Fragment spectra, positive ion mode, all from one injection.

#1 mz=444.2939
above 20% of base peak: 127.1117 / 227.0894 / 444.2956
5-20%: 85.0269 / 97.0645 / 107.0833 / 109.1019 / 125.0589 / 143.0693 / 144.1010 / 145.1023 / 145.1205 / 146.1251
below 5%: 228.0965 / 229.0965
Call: Fragments with one fitting formula: 127.1117 C8H15O+, 97.0645 C6H9O+. Eluted at 4.6 min.

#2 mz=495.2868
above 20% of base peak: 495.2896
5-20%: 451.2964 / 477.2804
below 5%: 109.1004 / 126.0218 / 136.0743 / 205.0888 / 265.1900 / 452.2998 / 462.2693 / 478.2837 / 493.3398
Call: Losses from the precursor: CO2 to 451.2964. Fragments with one fitting formula: 109.1004 C8H13+. Eluted at 4.6 min.

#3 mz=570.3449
above 20% of base peak: 393.2804 [C24H41O2S+ (loss of C6H11NO5)] / 514.2973 / 516.3126 [C30H46NO4S+ (loss of 3 H2O)] / 517.3129 / 534.3219 [C30H48NO5S+ (loss of 2 H2O)] / 552.3338 [C30H50NO6S+ (loss of H2O)] / 568.3296 / 570.3425 [precursor]
5-20%: 145.1027 / 227.1758 / 236.0562 / 251.1819 [C16H27S+] / 253.1964 / 255.2130 [C16H31S+] / 281.2249 [C21H29+] / 375.2668 [C27H35O+ (loss of C3H17NO6S)] / 377.2806 / 427.2687 [C23H39O7+ (loss of C7H13NS)] / 496.2930 / 498.3075 / 499.2983 / 500.2839 [C29H42NO4S+ (loss of CH10O3)] / 515.3028 / 518.3026 / 520.3094 [C29H46NO5S+ (loss of CH6O2)] / 532.3070 / 550.3208 / 553.3408
Call: Ion formula probably C30H52NO7S+. Likely class: Steroids and steroid derivatives. Eluted at 4.8 min.

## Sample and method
Organism: Acinonyx jubatus
MS platform: maXis
Preparation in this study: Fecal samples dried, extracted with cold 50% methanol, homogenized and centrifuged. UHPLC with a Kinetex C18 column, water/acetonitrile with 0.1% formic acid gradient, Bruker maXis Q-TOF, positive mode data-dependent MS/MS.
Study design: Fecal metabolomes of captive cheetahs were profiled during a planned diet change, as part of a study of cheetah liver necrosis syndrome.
Extract: 50% methanol
Method: C18 UHPLC, maXis Q-TOF, positive mode
Treatment: beef-only diet
Material: feces
Project: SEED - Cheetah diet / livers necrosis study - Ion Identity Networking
Tags: cheetah, liver, diet, food, fecal
